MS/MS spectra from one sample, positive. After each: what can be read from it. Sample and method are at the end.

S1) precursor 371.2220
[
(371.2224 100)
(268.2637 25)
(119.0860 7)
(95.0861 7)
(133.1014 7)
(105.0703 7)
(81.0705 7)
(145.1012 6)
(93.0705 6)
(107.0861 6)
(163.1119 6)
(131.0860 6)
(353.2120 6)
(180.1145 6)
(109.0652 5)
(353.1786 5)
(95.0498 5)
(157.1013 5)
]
The ion is C23H31O4+. RT 589 s.
Peak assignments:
- 81.0705 C6H9+
- 93.0705 C7H9+
- 95.0498 C6H7O+
- 95.0861 C7H11+
- 105.0703 C8H9+
- 107.0861 C8H11+
- 109.0652 C7H9O+
- 119.0860 C9H11+
- 131.0860 C10H11+
- 157.1013 C12H13+
- 163.1119 C11H15O+
- 180.1145 C11H16O2+•
- 353.2120 C23H29O3+ (H2O lost)
- 371.2224 C23H31O4+ precursor

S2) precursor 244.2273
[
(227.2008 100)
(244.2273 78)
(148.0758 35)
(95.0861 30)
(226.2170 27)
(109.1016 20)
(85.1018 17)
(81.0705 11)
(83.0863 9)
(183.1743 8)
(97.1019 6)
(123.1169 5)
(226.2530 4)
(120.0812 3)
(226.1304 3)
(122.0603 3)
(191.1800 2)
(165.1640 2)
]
[M+H]+ of C14H29NO2; a weak lead is N-lauroylethanolamine, CCCCCCCCCCCC(=O)NCCO or something close to it. RT 589 s.
Peak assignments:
- 81.0705 C6H9+ (C8H21NO2 lost)
- 83.0863 C6H11+ (C8H19NO2 lost)
- 85.1018 C6H13+ (C8H17NO2 lost)
- 95.0861 C7H11+ (C7H19NO2 lost)
- 97.1019 C7H13+ (C7H17NO2 lost)
- 109.1016 C8H13+ (C6H17NO2 lost)
- 123.1169 C9H15+ (C5H15NO2 lost)
- 183.1743 C12H23O+ (C2H7NO lost)
- 226.2170 C14H28NO+ (H2O lost)
- 227.2008 C14H27O2+ (NH3 lost)
- 244.2273 C14H30NO2+ precursor

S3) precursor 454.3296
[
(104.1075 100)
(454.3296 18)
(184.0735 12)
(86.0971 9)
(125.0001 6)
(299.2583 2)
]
Probably LPC O-14:0, C22H48NO6P, as [M+H]+. RT 590 s.
Peak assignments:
- 86.0971 C5H12N+
- 104.1075 C5H14NO+
- 125.0001 C2H6O4P+
- 184.0735 C5H15NO4P+
- 454.3296 C22H49NO6P+ precursor

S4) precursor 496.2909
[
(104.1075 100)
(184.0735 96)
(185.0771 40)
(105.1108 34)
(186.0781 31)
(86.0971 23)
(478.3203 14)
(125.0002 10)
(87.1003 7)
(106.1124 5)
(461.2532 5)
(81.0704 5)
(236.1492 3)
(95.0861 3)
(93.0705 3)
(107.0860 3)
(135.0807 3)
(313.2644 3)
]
By mass alone: 104.1075 C5H14NO+, 86.0971 C5H12N+. Possible markers: 104.1075 (choline). No confident formula. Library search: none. RT 591 s.

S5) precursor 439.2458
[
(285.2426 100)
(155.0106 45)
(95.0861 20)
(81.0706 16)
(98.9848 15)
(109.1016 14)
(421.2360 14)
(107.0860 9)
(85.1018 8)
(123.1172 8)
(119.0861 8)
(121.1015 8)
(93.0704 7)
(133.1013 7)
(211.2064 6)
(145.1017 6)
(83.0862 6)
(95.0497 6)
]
Probably LPG 14:0, C20H41O9P, as [M+H-H2O]+. RT 592 s.
Peak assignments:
- 81.0706 C6H9+
- 83.0862 C6H11+
- 85.1018 C6H13+
- 93.0704 C7H9+
- 95.0497 C6H7O+
- 95.0861 C7H11+
- 98.9848 H4O4P+
- 107.0860 C8H11+
- 109.1016 C8H13+
- 119.0861 C9H11+
- 121.1015 C9H13+
- 123.1172 C9H15+
- 155.0106 C3H8O5P+
- 211.2064 C14H27O+
- 285.2426 C17H33O3+ (C3H7O5P lost)
- 421.2360 C20H38O7P+ (H2O lost)

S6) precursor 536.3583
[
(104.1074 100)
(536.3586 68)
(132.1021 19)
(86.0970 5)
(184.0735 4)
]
The ion is C30H50NO7+. This scan alone may not settle the call. RT 593 s.
Peak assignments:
- 86.0970 C5H12N+
- 104.1074 C5H14NO+
- 132.1021 C6H14NO2+
- 536.3586 C30H50NO7+ precursor

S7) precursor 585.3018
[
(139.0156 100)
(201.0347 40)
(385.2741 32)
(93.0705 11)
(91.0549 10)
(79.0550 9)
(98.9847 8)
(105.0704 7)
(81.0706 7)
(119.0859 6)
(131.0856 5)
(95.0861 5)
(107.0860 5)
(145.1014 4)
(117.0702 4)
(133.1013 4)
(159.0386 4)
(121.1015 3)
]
Tentative composition C29H47NO9P+. The selected precursor is its M+1 isotope peak. RT 596 s.

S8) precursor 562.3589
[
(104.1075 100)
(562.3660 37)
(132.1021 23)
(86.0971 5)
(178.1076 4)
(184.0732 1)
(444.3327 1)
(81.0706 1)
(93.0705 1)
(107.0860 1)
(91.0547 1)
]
Tentative composition C28H52NO10+. Another ion of the same compound would help confirm this. RT 597 s.
Peak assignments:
- 86.0971 C5H12N+
- 104.1075 C5H14NO+
- 132.1021 C6H14NO2+
- 562.3660 C28H52NO10+ precursor

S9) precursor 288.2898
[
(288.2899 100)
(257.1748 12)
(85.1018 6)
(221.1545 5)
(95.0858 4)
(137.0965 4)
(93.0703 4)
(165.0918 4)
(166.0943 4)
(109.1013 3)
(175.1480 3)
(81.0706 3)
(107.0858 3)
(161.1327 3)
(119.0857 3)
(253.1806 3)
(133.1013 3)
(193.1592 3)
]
Tentative composition C17H38NO2+. RT 599 s.

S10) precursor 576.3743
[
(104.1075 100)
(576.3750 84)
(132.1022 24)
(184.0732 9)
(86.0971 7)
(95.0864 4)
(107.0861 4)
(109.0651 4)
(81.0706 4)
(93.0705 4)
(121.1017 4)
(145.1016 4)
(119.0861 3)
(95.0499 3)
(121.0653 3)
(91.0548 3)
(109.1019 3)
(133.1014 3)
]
Tentative composition C29H54NO10+. This spectrum alone may not be enough to confirm it. RT 599 s.
Peak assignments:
- 81.0706 C6H9+
- 95.0864 C7H11+
- 107.0861 C8H11+
- 109.0651 C7H9O+
- 576.3750 C29H54NO10+ precursor

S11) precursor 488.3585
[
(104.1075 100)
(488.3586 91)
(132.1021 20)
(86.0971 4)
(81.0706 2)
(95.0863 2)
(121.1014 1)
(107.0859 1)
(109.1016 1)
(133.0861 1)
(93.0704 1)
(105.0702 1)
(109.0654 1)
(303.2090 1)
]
Likely CCCCCCC=CCCCCCCCC(=O)OCC(O)COC(OCC[N+](C)(C)C)C(=O)[O-] or a close isomer (C26H49NO7, [M+H]+). RT 600 s.
Peak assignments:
- 104.1075 C5H14NO+
- 132.1021 C6H14NO2+
- 488.3586 C26H50NO7+ precursor
Candidates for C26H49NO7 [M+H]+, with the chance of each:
- CCCCCCC=CCCCCCCCC(=O)OCC(O)COC(OCC[N+](C)(C)C)C(=O)[O-], p=0.77
- something else, p=0.23

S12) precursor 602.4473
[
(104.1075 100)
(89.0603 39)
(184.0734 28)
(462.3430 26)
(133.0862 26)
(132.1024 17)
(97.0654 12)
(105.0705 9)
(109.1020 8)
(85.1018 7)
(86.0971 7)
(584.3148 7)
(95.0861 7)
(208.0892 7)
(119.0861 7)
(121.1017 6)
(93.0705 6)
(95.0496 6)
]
The ion is C29H64NO11+. This scan alone may not settle the call. RT 600 s.
Peak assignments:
- 85.1018 C6H13+
- 89.0603 C4H9O2+
- 93.0705 C7H9+
- 95.0496 C6H7O+
- 95.0861 C7H11+
- 97.0654 C6H9O+
- 105.0705 C8H9+
- 109.1020 C8H13+
- 119.0861 C9H11+
- 121.1017 C9H13+
- 184.0734 C9H12O4+•

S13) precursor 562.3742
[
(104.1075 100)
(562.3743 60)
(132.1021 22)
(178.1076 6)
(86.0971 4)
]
[M+H]+ of C32H51NO7; a weak lead is LDGCC 22:6, CCC=CCC=CCC=CCC=CCC=CCC=CCCC(=O)OCC(O)COC(OCC[N+](C)(C)C)C(=O)[O-] or something close to it. Likely class: Glycerolipids. RT 600 s.
Peak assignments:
- 86.0971 C5H12N+
- 104.1075 C5H14NO+
- 132.1021 C6H14NO2+
- 178.1076 C7H16NO4+
- 562.3743 C32H52NO7+ precursor
Candidates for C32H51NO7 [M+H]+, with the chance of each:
- LDGCC 22:6, CCC=CCC=CCC=CCC=CCC=CCC=CCCC(=O)OCC(O)COC(OCC[N+](C)(C)C)C(=O)[O-], p=0.66
- CCC=CCC=CCC=CCC=CCC=CCC=CCCC(=O)OC(CO)COC(OCC[N+](C)(C)C)C(=O)[O-] (in silico), p=0.03
- something else, p=0.31

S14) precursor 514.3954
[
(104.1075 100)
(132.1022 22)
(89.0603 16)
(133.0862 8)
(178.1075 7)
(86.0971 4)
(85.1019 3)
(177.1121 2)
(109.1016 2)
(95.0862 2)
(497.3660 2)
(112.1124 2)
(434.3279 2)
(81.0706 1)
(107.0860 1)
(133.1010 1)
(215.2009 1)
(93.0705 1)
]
The ion is C25H56NO9+. This scan alone may not settle the call. RT 601 s.
Peak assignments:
- 89.0603 C4H9O2+
- 178.1075 C7H16NO4+

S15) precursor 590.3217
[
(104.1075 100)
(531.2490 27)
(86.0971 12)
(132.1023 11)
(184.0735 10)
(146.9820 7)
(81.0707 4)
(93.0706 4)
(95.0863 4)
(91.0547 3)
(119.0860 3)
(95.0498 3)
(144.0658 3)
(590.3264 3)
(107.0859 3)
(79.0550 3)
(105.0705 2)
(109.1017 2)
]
A weak lead: LPC 22:6, C30H50NO7P, [M+Na]+. RT 601 s.
Peak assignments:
- 86.0971 C5H12N+
- 104.1075 C5H14NO+
- 132.1023 C6H14NO2+
- 146.9820 C2H5NaO4P+
- 531.2490 C27H41NaO7P+ (C3H9N lost)
- 590.3264 C30H50NNaO7P+ precursor

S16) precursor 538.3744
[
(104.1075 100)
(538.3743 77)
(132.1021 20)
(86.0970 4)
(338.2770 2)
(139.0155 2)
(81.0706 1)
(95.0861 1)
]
Likely LDGCC 20:4, CCC=CCC=CCC=CCC=CCCCCCCC(=O)OCC(O)COC(OCC[N+](C)(C)C)C(=O)[O-] or a close isomer (C30H51NO7, [M+H]+). This scan alone may not settle the call. RT 601 s.
Peak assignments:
- 104.1075 C5H14NO+
- 132.1021 C6H14NO2+
- 538.3743 C30H52NO7+ precursor
Candidates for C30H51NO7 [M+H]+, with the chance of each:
- LDGCC 20:4, CCC=CCC=CCC=CCC=CCCCCCCC(=O)OCC(O)COC(OCC[N+](C)(C)C)C(=O)[O-], p=0.26
- something else, p=0.74

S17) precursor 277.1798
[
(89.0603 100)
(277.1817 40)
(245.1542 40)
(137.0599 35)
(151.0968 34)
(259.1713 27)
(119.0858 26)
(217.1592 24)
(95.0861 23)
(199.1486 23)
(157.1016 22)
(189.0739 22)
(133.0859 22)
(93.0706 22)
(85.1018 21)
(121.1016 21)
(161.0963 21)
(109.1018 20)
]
C17H25O3+; most likely C17H24O3 as [M+H]+. No structure assigned. RT 602 s.
Peak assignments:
- 85.1018 C6H13+ (C11H12O3 lost)
- 93.0706 C7H9+ (C10H16O3 lost)
- 95.0861 C7H11+ (C10H14O3 lost)
- 109.1018 C8H13+ (C9H12O3 lost)
- 119.0858 C9H11+ (C8H14O3 lost)
- 121.1016 C9H13+ (C8H12O3 lost)
- 137.0599 C8H9O2+ (C9H16O lost)
- 157.1016 C12H13+ (C5H12O3 lost)
- 161.0963 C11H13O+ (C6H12O2 lost)
- 199.1486 C15H19+ (C2H6O3 lost)
- 217.1592 C15H21O+ (C2H4O2 lost)
- 245.1542 C16H21O2+ (CH4O lost)
- 259.1713 C17H23O2+ (H2O lost)
- 277.1817 C17H25O3+ precursor

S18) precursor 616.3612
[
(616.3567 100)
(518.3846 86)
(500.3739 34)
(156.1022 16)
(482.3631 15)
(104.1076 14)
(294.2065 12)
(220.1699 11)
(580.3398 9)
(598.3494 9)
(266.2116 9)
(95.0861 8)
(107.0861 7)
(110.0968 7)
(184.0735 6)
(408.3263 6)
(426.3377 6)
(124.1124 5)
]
By mass alone: 156.1022 C8H14NO2+, 124.1124 C8H14N+, 110.0968 C7H12N+, 107.0861 C8H11+, 104.1076 C5H14NO+, 95.0861 C7H11+. Possible markers: 104.1076 (choline). No confident formula. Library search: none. RT 602 s.

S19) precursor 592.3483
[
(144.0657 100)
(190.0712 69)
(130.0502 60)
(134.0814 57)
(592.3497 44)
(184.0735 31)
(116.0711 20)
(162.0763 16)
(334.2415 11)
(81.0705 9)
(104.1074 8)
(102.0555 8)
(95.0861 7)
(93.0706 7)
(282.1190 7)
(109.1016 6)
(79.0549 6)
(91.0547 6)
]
Formula candidates: C32H50NO9+ (96% of fragment height). If C32H50NO9+: fragments: 282.1190 C10H20NO8+, 190.0712 C7H12NO5+, 162.0763 C6H12NO4+, 109.1016 C8H13+, 95.0861 C7H11+, 93.0706 C7H9+, 91.0547 C7H7+, 81.0705 C6H9+, 79.0549 C6H7+. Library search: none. RT 603 s.

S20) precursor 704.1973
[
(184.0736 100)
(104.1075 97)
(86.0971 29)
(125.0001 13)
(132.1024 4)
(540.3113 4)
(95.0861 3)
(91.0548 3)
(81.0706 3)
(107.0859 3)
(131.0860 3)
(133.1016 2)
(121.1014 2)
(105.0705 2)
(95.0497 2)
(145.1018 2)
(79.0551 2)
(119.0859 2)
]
By mass alone: 104.1075 C5H14NO+, 86.0971 C5H12N+. Possible markers: 104.1075 (choline). Formula candidates: C36H34NO14+ (87% of fragment height). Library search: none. RT 604 s.

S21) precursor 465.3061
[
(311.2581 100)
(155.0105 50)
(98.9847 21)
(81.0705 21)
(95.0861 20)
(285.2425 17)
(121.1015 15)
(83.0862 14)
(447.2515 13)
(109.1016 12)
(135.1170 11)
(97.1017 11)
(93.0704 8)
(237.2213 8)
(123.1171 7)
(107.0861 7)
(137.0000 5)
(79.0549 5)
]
By mass alone: 135.1170 C10H15+, 123.1171 C9H15+, 121.1015 C9H13+, 109.1016 C8H13+, 107.0861 C8H11+, 97.1017 C7H13+, 95.0861 C7H11+, 93.0704 C7H9+, 83.0862 C6H11+, 81.0705 C6H9+, 79.0549 C6H7+. No confident formula. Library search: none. RT 605 s.

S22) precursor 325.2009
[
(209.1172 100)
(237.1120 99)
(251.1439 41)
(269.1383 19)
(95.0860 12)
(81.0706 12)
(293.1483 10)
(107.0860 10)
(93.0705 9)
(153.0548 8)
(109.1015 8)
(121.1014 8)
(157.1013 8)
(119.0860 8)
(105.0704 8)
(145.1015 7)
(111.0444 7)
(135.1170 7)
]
C18H29O5+; most likely C18H28O5 as [M+H]+. No structure assigned. RT 605 s.

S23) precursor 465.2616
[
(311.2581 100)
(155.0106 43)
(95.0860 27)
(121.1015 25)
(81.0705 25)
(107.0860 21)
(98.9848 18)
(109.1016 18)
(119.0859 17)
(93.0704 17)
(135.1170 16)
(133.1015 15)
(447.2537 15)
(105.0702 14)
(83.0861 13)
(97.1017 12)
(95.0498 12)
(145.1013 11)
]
Tentative composition C22H42O8P+. This scan alone may not settle the call. RT 607 s.
Peak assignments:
- 81.0705 C6H9+
- 83.0861 C6H11+
- 93.0704 C7H9+
- 95.0498 C6H7O+
- 95.0860 C7H11+
- 97.1017 C7H13+
- 98.9848 H4O4P+
- 105.0702 C8H9+
- 107.0860 C8H11+
- 109.1016 C8H13+
- 119.0859 C9H11+
- 121.1015 C9H13+
- 135.1170 C10H15+
- 155.0106 C3H8O5P+
- 447.2537 C22H40O7P+ (H2O lost)

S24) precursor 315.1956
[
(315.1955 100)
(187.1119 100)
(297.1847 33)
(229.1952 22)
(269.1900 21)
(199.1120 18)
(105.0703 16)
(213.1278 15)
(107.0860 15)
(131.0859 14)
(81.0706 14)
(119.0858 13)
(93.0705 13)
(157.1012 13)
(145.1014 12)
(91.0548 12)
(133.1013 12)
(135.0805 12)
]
[M+H]+ of C20H26O3; a weak lead is CC(C)c1ccc2c(c1)C(=O)CC1C(C)(C(=O)O)CCCC21C or something close to it. Likely class: Prenol lipids. RT 608 s.
Peak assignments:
- 81.0706 C6H9+
- 91.0548 C7H7+
- 93.0705 C7H9+
- 105.0703 C8H9+
- 107.0860 C8H11+
- 119.0858 C9H11+ (C11H16O3 lost)
- 131.0859 C10H11+ (C10H16O3 lost)
- 135.0805 C9H11O+ (C11H16O2 lost)
- 157.1012 C12H13+ (C8H14O3 lost)
- 187.1119 C13H15O+ (C7H12O2 lost)
- 199.1120 C14H15O+ (C6H12O2 lost)
- 213.1278 C15H17O+ (C5H10O2 lost)
- 229.1952 C17H25+ (C3H2O3 lost)
- 315.1955 C20H27O3+ precursor
Candidates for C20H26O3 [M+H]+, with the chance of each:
- CC(C)c1ccc2c(c1)C(=O)CC1C(C)(C(=O)O)CCCC21C, p=0.15
- something else, p=0.85

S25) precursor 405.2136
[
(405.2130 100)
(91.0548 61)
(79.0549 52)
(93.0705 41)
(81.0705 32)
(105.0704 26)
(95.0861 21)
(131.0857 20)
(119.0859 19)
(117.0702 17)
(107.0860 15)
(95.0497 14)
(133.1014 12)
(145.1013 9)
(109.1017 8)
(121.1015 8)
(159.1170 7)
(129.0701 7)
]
By mass alone: 131.0857 C10H11+, 129.0701 C10H9+, 121.1015 C9H13+, 119.0859 C9H11+, 117.0702 C9H9+, 109.1017 C8H13+, 107.0860 C8H11+, 105.0704 C8H9+, 95.0861 C7H11+, 95.0497 C6H7O+, 93.0705 C7H9+, 91.0548 C7H7+, 81.0705 C6H9+, 79.0549 C6H7+. Possible markers: 91.0548 (benzyl or tropylium). Formula candidates: C20H29N4O5+ (94% of fragment height). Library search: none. RT 608 s.

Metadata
Source given for the study: environmental samples
MS platform: Q Exactive
Preparation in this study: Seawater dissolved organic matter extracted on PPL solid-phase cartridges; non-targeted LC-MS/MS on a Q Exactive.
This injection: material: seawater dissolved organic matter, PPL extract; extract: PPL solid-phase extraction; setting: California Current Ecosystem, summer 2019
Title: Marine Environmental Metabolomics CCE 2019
